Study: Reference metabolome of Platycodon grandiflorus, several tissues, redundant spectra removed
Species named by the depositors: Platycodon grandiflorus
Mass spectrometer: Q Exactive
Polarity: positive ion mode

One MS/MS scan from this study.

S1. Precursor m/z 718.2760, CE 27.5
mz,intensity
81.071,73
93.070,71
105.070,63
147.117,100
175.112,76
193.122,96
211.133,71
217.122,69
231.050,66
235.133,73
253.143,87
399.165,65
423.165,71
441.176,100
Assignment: Fragments with one fitting formula: 147.117 C11H15+, 105.070 C8H9+, 93.070 C7H9+, 81.071 C6H9+. Candidate ion formulas, none certain: C41H40N3O9+ 0.14.
